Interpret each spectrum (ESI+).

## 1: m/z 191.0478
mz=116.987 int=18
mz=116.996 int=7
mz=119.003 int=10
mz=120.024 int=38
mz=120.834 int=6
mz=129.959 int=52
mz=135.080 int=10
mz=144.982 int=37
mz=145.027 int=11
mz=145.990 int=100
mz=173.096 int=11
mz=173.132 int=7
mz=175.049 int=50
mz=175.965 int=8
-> Likely metal adduct ion. Eluted at 45.4 min.

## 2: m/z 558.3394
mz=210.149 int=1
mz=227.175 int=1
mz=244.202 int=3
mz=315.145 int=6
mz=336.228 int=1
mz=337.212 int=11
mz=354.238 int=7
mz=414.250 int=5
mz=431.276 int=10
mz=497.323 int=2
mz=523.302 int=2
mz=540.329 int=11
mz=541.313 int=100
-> Best ion formula, uncertain: C28H44N7O5+. Eluted at 41.4 min.
Peaks:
315.145 = C16H19N4O3+
414.250 = C22H32N5O3+
431.276 = C22H35N6O3+
540.329 = C28H42N7O4+ (H2O lost)
541.313 = C28H41N6O5+ (NH3 lost)

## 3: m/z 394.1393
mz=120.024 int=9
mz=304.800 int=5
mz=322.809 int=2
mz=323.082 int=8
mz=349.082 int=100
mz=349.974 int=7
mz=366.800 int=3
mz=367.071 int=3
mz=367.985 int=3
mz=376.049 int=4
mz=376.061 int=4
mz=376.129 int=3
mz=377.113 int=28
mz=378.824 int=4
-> C21H20N3O5+; most likely C21H19N3O5 as [M+H]+. No structure assigned. Eluted at 41.0 min.
Peaks:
323.082 = C21H11N2O2+ (H9NO3 lost)
349.082 = C19H13N2O5+ (C2H7N lost)
377.113 = C21H17N2O5+ (NH3 lost)

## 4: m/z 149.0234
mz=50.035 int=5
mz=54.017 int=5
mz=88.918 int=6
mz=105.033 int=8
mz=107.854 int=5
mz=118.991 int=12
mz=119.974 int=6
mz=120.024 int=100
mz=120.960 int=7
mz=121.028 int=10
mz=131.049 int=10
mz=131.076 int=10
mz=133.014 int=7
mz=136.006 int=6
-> Best ion formula, uncertain: C8H5O3+. Much of the strong signal is not assigned to this ion. Eluted at 44.3 min.

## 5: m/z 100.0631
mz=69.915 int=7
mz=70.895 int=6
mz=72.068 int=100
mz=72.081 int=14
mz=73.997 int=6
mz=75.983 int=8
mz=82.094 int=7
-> Precursor loses CO to 72.068. Eluted at 38.2 min.

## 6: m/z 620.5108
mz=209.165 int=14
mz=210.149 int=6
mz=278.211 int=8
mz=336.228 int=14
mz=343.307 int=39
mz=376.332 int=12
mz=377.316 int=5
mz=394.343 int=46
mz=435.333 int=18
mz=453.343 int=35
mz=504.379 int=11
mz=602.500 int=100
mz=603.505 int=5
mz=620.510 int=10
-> Best ion formula, uncertain: C35H66N5O4+. Eluted at 45.8 min.
Peaks:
209.165 = C12H21N2O+
210.149 = C12H20NO2+
278.211 = C17H28NO2+
336.228 = C18H30N3O3+
343.307 = C18H39N4O2+
376.332 = C23H42N3O+
377.316 = C23H41N2O2+
394.343 = C23H44N3O2+
435.333 = C24H43N4O3+
453.343 = C24H45N4O4+
504.379 = C29H50N3O4+
602.500 = C35H64N5O3+ (H2O lost)
620.510 = C35H66N5O4+ (precursor)

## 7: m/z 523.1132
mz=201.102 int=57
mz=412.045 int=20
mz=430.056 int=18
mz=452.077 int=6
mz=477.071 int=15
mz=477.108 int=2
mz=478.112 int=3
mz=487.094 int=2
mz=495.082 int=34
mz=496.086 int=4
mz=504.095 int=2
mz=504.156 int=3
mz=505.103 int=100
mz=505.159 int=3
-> Precursor loses H2O to 505.103, C2H4 to 495.082, C2H6O to 477.071. Tentative formulas, best first: C29H19N2O8+ (85% of fragment height). The first would be C29H18N2O8 as [M+H]+. Assuming C29H19N2O8+: assigned ions: 505.103 C29H17N2O7+, 495.082 C27H15N2O8+, 452.077 C26H14NO7+, 430.056 C23H12NO8+. Eluted at 46.9 min.

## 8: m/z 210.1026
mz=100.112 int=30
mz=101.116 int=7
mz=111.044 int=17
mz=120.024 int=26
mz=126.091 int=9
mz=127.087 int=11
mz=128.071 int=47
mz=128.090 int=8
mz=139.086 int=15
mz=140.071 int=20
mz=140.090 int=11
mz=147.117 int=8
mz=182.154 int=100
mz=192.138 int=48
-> No annotation. Eluted at 40.3 min.

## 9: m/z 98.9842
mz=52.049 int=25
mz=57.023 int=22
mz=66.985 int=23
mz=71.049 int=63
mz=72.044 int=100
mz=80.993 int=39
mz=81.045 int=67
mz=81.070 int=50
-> Unknown. Eluted at 39.2 min.

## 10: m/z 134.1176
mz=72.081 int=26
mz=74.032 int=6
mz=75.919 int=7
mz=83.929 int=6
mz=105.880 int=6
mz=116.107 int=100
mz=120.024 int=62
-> Best ion formula, uncertain: C6H16NO2+. This spectrum alone may not be enough to confirm it. Eluted at 41.8 min.
Peaks:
72.081 = C4H10N+ (C2H6O2 lost)
116.107 = C6H14NO+ (H2O lost)

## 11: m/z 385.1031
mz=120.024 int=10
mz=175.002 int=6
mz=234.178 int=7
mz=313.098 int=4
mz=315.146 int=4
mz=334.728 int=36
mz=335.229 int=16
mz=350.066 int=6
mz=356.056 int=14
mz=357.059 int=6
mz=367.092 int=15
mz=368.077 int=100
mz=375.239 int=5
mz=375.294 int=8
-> Precursor loses NH3 to 368.077, H2O to 367.092. Eluted at 45.1 min.

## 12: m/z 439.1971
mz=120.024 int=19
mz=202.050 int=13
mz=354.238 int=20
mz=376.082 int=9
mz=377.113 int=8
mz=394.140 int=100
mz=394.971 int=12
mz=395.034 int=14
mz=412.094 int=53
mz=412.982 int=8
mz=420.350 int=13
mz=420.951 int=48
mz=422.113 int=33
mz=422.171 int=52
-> Precursor loses NH3 to 422.171, C2H7N to 394.140. Eluted at 41.1 min.

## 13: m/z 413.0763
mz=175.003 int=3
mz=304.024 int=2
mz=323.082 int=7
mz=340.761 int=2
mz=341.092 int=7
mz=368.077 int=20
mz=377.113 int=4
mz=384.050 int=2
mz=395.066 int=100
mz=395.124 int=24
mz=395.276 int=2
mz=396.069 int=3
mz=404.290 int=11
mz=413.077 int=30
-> C23H13N2O6+; most likely C23H12N2O6 as [M+H]+. No structure assigned. Class: Isoindoles and derivatives. Eluted at 46.3 min.
Peaks:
323.082 = C21H11N2O2+ (C2H2O4 lost)
341.092 = C21H13N2O3+ (C2O3 lost)
413.077 = C23H13N2O6+ (precursor)

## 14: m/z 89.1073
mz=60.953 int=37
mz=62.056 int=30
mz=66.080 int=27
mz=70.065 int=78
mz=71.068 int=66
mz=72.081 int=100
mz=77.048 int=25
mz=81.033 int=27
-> Best ion formula, uncertain: C4H13N2+. This spectrum alone may not be enough to confirm it. Much of the strong signal is not assigned to this ion. Eluted at 42.3 min.

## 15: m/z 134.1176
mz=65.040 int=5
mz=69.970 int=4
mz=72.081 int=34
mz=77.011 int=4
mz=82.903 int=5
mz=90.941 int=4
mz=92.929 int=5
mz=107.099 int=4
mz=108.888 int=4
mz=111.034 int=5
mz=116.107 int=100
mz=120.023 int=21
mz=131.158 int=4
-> Best ion formula, uncertain: C6H16NO2+. This spectrum alone may not be enough to confirm it. Eluted at 47.9 min.
Peaks:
72.081 = C4H10N+ (C2H6O2 lost)
116.107 = C6H14NO+ (H2O lost)

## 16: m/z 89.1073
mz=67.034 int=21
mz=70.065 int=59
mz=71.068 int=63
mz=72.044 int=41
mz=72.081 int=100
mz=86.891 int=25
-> Best ion formula, uncertain: C4H13N2+. This spectrum alone may not be enough to confirm it. Much of the strong signal is not assigned to this ion. Eluted at 41.2 min.

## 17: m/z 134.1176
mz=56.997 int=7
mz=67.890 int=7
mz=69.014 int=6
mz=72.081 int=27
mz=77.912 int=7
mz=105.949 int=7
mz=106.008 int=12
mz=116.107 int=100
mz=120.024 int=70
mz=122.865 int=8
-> Best ion formula, uncertain: C6H16NO2+. This spectrum alone may not be enough to confirm it. Eluted at 45.1 min.
Peaks:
72.081 = C4H10N+ (C2H6O2 lost)
116.107 = C6H14NO+ (H2O lost)

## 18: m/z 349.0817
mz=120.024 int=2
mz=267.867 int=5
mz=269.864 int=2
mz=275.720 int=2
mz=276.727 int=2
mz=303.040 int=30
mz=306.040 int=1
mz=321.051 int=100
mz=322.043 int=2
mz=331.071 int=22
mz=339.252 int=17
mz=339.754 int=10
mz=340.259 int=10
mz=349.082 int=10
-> Precursor loses H2O to 331.071, C2H4 to 321.051, C2H6O to 303.040. Tentative formulas, best first: C19H13N2O5+ (51% of fragment height). The first would be C19H12N2O5 as [M+H]+. Assuming C19H13N2O5+: peaks explained: 331.071 C19H11N2O4+, 321.051 C17H9N2O5+. Eluted at 43.7 min.

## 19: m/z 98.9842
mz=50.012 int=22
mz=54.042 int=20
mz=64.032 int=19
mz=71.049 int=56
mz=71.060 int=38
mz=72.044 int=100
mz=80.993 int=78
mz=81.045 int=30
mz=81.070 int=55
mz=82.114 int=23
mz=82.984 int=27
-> No annotation. Eluted at 42.2 min.

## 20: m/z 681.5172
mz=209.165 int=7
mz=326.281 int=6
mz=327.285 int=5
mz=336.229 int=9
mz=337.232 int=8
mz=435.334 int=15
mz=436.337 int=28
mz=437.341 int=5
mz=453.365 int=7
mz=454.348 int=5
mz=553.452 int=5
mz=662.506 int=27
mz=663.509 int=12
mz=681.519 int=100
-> Best ion formula, uncertain: C36H67N6O6+. The selected precursor is its M+2 isotope peak. Eluted at 43.0 min.

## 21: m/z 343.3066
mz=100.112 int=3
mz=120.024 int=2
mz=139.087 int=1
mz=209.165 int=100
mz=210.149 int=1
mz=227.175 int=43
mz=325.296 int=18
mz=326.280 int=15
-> Composition C18H39N4O2+; not identified further. Much of the strong signal is not assigned to this ion. Eluted at 38.7 min.

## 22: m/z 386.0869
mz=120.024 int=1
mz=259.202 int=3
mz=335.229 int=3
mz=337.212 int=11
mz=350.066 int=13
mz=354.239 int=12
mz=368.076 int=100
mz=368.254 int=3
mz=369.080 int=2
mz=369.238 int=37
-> Best ion formula, uncertain: C19H16NO8+. Eluted at 38.4 min.
Peaks:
350.066 = C19H12NO6+ (2 H2O lost)
368.076 = C19H14NO7+ (H2O lost)

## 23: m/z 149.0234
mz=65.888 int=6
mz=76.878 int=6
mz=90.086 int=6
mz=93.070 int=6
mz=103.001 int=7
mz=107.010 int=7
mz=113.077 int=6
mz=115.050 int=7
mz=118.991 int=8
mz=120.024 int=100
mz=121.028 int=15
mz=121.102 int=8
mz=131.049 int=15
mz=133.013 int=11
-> Best ion formula, uncertain: C8H5O3+. Much of the strong signal is not assigned to this ion. Eluted at 41.4 min.

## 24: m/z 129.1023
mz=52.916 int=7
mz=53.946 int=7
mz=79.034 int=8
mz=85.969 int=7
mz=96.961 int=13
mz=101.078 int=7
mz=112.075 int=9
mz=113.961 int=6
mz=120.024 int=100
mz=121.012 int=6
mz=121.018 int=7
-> Best ion formula, uncertain: C6H13N2O+. Much of the strong signal is not assigned to this ion. Eluted at 44.3 min.

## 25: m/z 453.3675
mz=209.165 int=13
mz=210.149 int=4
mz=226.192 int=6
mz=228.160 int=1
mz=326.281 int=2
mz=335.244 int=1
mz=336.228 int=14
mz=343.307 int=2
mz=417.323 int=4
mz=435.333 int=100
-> Tentative formulas, best first: C26H49N2O4+ (100% of fragment height). The first would be C26H48N2O4 as [M+H]+. Assuming C26H49N2O4+: peaks explained: 210.149 C12H20NO2+, 209.165 C12H21N2O+. Eluted at 38.3 min.

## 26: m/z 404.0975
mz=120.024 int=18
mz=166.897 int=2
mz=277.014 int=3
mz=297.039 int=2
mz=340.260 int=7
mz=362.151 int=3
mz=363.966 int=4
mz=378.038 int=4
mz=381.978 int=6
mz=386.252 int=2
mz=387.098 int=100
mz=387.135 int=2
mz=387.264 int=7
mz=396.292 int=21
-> Tentative formulas, best first: C19H18NO9+ (27% of fragment height). Eluted at 40.4 min.

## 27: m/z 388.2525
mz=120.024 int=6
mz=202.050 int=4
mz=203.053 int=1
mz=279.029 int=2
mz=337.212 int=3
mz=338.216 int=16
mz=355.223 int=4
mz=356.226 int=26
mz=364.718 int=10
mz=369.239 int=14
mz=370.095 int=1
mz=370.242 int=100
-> Precursor loses H2O to 370.242, CH4O to 356.226. Tentative formulas, best first: C20H38NO4S+ (65% of fragment height). Eluted at 43.9 min.

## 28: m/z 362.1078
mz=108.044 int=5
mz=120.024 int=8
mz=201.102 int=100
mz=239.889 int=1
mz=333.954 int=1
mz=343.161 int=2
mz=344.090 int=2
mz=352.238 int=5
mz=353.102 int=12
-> Tentative formulas, best first: C18H21ClN3OS+ (59% of fragment height). Eluted at 46.7 min.

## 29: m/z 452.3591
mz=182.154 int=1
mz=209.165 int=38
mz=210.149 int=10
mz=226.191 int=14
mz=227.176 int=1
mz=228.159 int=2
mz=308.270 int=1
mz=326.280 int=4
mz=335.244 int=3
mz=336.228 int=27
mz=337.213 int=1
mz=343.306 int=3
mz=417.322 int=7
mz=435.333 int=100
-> Best ion formula, uncertain: C24H46N5O3+. Eluted at 44.3 min.
Peaks:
209.165 = C12H21N2O+
210.149 = C12H20NO2+
226.191 = C12H24N3O+
326.280 = C18H36N3O2+
336.228 = C18H30N3O3+
417.322 = C24H41N4O2+ (H2O + NH3 lost)
435.333 = C24H43N4O3+ (NH3 lost)

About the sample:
Source given for the study: environmental samples
Acquired on: LTQ Orbitrap Velos Pro
This injection: setting: East Elk stream; material: stream water; treatment: DBNPA biocide; microcosm type: biotic; time: day 21; health: hydraulic fracturing unimpacted
Project: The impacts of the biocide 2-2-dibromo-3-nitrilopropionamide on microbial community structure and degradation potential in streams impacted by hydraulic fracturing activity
